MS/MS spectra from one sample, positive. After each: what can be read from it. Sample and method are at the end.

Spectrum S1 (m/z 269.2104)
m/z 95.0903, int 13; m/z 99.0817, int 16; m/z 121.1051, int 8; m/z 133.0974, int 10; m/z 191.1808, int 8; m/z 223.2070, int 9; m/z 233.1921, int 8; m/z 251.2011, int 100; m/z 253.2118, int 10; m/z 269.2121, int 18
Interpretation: Precursor loses H2O to 251.2011. Ion C16H29O3+, likely [M+H]+ of C16H28O3; structure open. Estimated probability 0.83. Retention time: 5.7 min.
Ranked candidates for C16H28O3 [M+H]+: Pseudopyronine A, CCCCCCC1=C(O)CC(CCCCC)OC1=O 0.05; not listed 0.95

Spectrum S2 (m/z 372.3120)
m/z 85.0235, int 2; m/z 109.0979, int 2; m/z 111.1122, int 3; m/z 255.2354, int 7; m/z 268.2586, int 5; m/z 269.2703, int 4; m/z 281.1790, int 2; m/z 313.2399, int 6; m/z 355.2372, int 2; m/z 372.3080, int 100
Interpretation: Precursor loses C3H9N to 313.2399. Tentative composition C21H42NO4+. This scan alone may not settle the call. Retention time: 5.7 min.

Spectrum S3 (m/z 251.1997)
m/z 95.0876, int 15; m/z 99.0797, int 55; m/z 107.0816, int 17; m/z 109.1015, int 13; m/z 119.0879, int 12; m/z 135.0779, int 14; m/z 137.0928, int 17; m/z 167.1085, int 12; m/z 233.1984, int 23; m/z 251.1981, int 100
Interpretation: Tentative composition C16H27O2+. Retention time: 5.7 min.

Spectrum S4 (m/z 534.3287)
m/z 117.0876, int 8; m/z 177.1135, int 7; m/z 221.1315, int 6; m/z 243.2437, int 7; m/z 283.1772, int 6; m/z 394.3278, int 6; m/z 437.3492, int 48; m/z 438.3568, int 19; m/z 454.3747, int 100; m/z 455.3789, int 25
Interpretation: Precursor loses SO3 to 454.3747. Ion C23H52NO10S+, likely [M+NH4]+ of C23H48O10S; structure open. Retention time: 5.7 min.

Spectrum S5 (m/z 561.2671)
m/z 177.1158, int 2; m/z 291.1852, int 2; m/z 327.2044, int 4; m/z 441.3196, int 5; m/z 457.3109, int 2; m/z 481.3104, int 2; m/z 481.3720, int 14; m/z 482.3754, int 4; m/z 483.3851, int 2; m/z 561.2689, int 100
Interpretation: Precursor loses SO3 to 481.3104. No formula scored well. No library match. Retention time: 5.8 min.

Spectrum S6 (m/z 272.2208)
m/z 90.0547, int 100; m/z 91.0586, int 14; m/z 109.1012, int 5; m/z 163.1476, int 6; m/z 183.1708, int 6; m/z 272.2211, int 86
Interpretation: [M+H]+ of C15H29NO3; a weak lead is N-Dodecanoyl-N-methylglycine, CCCCCCCCCCCC(=O)N(C)CC(=O)O or something close to it. Class: Carboxylic acids and derivatives. This scan alone may not settle the call. Estimated probability 0.52. Retention time: 5.8 min.
Ranked candidates for C15H29NO3 [M+H]+: N-Dodecanoyl-N-methylglycine, CCCCCCCCCCCC(=O)N(C)CC(=O)O 0.47; not listed 0.53

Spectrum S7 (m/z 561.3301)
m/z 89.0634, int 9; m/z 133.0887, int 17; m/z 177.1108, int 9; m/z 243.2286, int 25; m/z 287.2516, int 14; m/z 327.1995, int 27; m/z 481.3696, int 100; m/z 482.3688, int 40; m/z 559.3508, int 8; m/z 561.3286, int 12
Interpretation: Tentative composition C25H53O11S+. This ion alone may not settle the call. Estimated probability 0.54. Retention time: 5.8 min.

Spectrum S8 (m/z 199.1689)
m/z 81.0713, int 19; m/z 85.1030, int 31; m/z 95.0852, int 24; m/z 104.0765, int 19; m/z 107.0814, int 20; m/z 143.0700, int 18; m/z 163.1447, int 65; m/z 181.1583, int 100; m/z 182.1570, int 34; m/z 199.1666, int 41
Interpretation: Precursor loses H2O to 181.1583. Ion C12H23O2+, likely [M+H]+ of C12H22O2; structure open. Retention time: 5.8 min.

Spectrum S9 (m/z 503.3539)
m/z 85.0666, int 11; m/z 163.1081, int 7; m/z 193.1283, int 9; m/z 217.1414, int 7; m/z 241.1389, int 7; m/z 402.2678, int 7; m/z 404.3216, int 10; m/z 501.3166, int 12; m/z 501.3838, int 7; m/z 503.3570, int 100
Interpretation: Tentative composition C25H52NaO8+. This ion alone may not settle the call. Retention time: 5.8 min.

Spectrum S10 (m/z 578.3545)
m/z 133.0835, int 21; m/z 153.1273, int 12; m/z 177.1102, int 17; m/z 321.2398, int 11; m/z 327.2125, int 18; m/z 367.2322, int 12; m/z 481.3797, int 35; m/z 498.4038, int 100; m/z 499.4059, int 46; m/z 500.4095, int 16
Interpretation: Tentative composition C25H56NO11S+. This scan alone may not settle the call. Retention time: 5.8 min.

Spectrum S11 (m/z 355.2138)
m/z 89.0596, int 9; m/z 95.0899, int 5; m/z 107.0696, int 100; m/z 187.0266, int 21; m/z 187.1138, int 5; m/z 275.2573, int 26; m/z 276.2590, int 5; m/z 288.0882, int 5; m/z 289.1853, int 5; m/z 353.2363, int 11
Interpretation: Precursor loses SO3 to 275.2573. [M+H]+ of C16H34O6S; probably 2-(2-dodecoxyethoxy)ethyl hydrogen sulfate, CCCCCCCCCCCCOCCOCCOS(=O)(=O)O or a near isomer. Class: Organic sulfuric acids and derivatives. Estimated probability 0.72. Retention time: 5.8 min.
Ranked candidates for C16H34O6S [M+H]+: 2-(2-dodecoxyethoxy)ethyl hydrogen sulfate, CCCCCCCCCCCCOCCOCCOS(=O)(=O)O 0.72; not listed 0.28

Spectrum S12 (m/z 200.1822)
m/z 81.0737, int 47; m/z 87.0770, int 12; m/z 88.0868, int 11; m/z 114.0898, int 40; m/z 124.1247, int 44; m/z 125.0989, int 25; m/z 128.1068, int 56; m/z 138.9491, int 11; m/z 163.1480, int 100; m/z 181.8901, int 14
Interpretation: No formula scored well. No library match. Retention time: 5.8 min.

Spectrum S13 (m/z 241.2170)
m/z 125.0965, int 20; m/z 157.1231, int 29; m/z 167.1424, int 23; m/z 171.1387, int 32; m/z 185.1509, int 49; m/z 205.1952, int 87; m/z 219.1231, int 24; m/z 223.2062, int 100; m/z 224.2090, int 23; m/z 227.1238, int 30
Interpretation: Precursor loses H2O to 223.2062, 2 H2O to 205.1952. Small ions: 171.1387 C10H19O2+, 157.1231 C9H17O2+. No formula scored well. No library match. Retention time: 5.9 min.

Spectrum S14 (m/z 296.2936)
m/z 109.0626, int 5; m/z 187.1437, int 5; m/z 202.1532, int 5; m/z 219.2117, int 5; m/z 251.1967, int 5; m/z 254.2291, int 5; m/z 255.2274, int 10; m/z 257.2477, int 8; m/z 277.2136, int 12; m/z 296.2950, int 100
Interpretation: Tentative composition C19H38NO+. This scan alone may not settle the call. Retention time: 5.9 min.

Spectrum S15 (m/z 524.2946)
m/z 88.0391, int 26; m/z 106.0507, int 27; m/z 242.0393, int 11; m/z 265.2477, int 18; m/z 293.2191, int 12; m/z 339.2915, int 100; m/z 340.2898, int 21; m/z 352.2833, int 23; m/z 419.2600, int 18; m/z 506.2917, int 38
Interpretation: Likely the lipid LPS 18:1 (C24H46NO9P, [M+H]+). Estimated probability 0.75. Retention time: 5.9 min.

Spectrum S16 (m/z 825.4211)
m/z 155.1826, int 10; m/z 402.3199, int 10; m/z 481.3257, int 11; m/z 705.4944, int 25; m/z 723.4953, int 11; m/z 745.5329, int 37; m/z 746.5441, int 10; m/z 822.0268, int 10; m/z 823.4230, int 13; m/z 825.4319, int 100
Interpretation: No formula scored well. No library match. Retention time: 5.9 min.

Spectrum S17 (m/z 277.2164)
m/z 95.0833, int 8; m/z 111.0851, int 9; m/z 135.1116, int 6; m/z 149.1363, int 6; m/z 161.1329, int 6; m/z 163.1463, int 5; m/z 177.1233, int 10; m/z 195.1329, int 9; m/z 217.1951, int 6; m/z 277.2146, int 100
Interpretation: Precursor loses C2H4O2 to 217.1951. Tentative composition C18H29O2+. Retention time: 5.9 min.

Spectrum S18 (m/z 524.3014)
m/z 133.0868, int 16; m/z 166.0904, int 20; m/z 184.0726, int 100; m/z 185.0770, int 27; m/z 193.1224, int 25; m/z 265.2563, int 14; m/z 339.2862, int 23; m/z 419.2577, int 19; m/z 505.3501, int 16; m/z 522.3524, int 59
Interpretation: Ion C24H47NO9P+, likely [M+H]+ of C24H46NO9P; structure open. This scan alone may not settle the call. Estimated probability 0.74. Retention time: 5.9 min.

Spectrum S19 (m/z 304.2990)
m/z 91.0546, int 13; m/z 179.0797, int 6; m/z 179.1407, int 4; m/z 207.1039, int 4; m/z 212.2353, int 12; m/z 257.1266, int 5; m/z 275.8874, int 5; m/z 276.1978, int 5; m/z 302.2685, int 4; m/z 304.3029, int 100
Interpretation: Small ions: 91.0546 C7H7+. No formula scored well. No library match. Retention time: 5.9 min.

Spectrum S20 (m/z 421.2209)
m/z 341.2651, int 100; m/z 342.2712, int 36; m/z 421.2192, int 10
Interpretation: Precursor loses SO3 to 341.2651. [M+Na]+ of C18H38O7S; probably 2-[2-(2-dodecoxyethoxy)ethoxy]ethyl hydrogen sulfate, CCCCCCCCCCCCOCCOCCOCCOS(=O)(=O)O or a near isomer. Estimated probability 0.70. Retention time: 5.9 min.
Ranked candidates for C18H38O7S [M+Na]+: 2-[2-(2-dodecoxyethoxy)ethoxy]ethyl hydrogen sulfate, CCCCCCCCCCCCOCCOCCOCCOS(=O)(=O)O 0.70; not listed 0.30

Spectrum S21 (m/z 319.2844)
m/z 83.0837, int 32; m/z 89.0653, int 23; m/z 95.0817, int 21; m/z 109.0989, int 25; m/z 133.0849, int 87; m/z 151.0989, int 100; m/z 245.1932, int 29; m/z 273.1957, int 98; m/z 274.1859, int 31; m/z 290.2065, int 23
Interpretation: Ion C18H39O4+, likely [M+H]+ of C18H38O4; structure open. Some main peaks are unassigned, so the spectrum may be mixed. Retention time: 5.9 min.

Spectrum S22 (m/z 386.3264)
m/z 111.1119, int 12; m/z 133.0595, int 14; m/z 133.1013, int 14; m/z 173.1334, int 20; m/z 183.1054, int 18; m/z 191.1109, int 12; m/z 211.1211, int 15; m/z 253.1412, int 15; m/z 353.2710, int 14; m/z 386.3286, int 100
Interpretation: Tentative composition C22H44NO4+. Retention time: 5.9 min.

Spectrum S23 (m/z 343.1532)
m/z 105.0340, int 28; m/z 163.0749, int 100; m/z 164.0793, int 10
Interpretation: [M+H]+ of C20H22O5; probably Di(propylene glycol) dibenzoate, CC(COCC(C)OC(=O)c1ccccc1)OC(=O)c1ccccc1 or a near isomer. This scan alone may not settle the call. Estimated probability 0.70. Retention time: 6.0 min.
Ranked candidates for C20H22O5 [M+H]+: Di(propylene glycol) dibenzoate, CC(COCC(C)OC(=O)c1ccccc1)OC(=O)c1ccccc1 0.38; not listed 0.62

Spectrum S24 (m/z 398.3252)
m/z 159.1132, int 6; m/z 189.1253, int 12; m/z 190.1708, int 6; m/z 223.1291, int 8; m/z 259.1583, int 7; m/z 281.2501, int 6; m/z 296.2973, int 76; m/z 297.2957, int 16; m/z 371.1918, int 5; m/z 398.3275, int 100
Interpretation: Tentative composition C23H44NO4+. This scan alone may not settle the call. Retention time: 6.0 min.

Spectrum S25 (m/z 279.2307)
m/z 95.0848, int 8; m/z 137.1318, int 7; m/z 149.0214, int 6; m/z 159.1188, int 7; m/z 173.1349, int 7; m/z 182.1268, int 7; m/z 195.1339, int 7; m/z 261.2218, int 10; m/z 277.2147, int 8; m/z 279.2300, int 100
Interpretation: Precursor loses H2O to 261.2218. Composition C18H31O2+; not identified further. Retention time: 6.0 min.

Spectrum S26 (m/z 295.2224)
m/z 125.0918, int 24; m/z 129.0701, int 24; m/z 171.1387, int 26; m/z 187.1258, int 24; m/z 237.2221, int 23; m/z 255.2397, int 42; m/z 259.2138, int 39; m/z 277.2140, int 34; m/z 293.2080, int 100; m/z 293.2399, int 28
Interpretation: No formula scored well. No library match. Retention time: 6.0 min.

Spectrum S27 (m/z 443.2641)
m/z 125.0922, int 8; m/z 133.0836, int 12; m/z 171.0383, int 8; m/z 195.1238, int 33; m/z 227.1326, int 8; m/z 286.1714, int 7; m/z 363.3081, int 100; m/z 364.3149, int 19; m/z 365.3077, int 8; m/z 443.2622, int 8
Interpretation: Precursor loses SO3 to 363.3081. [M+H]+ of C20H42O8S; a weak lead is CCCCCCCCCCCCOCCOCCOCCOCCOS(=O)(=O)O or something close to it. This scan alone may not settle the call. Estimated probability 0.53. Retention time: 6.0 min.
Ranked candidates for C20H42O8S [M+H]+: CCCCCCCCCCCCOCCOCCOCCOCCOS(=O)(=O)O 0.53; not listed 0.47

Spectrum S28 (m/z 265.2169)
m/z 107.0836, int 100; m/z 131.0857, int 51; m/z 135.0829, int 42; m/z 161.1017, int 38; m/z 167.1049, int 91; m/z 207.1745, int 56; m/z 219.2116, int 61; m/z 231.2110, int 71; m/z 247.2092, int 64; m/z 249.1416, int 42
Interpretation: Precursor loses CH2O2 to 219.2116. No formula scored well. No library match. Retention time: 6.0 min.

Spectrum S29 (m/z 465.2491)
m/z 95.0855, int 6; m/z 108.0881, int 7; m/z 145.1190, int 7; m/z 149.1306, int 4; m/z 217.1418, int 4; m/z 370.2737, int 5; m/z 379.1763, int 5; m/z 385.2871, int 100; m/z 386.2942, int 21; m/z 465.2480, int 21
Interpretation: Tentative composition C20H42NaO8S+. This scan alone may not settle the call. Some main peaks are unassigned, so the spectrum may be mixed. Retention time: 6.0 min.

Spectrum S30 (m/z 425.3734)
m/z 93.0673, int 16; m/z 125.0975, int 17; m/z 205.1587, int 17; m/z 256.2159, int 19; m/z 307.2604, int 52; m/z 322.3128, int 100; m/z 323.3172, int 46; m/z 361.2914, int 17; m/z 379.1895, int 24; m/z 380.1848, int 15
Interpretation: Tentative composition C25H49N2O3+. Retention time: 6.0 min.

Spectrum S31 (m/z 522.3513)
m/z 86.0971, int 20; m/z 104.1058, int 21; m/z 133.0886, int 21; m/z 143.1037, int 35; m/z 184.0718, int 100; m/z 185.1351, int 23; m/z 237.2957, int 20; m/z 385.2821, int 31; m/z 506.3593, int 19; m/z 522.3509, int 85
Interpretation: Composition C26H53NO7P+; not identified further. This scan alone may not settle the call. Retention time: 6.0 min.

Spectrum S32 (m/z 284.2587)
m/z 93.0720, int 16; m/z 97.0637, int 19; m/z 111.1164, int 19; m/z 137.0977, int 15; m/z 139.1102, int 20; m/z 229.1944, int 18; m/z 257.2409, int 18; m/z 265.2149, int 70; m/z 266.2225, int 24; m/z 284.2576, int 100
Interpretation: Tentative composition C17H34NO2+. Retention time: 6.0 min.

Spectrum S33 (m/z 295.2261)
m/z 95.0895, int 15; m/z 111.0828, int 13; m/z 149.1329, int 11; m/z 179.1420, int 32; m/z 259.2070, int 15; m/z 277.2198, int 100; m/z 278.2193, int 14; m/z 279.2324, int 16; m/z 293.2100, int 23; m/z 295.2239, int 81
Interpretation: Composition C18H31O3+; not identified further. Retention time: 6.1 min.

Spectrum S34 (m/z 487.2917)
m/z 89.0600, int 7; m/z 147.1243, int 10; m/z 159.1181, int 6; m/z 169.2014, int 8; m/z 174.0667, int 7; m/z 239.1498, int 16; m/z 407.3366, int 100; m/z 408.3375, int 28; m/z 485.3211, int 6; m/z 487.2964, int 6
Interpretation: Precursor loses SO3 to 407.3366. [M+H]+ of C22H46O9S; probably C12-alkyl-5-ethoxy-sulfate, CCCCCCCCCCCCOCCOCCOCCOCCOCCOS(=O)(=O)O or a near isomer. This scan alone may not settle the call. Estimated probability 0.71. Retention time: 6.1 min.
Ranked candidates for C22H46O9S [M+H]+: C12-alkyl-5-ethoxy-sulfate, CCCCCCCCCCCCOCCOCCOCCOCCOCCOS(=O)(=O)O 0.71; not listed 0.29

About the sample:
Organism: Homo sapiens
Mass spectrometer: maXis
Preparation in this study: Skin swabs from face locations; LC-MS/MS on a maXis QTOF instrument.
Time: day 1, 24 hours after first use
Treatment: Colgate facial cleanser
Material: facial skin swab
Project: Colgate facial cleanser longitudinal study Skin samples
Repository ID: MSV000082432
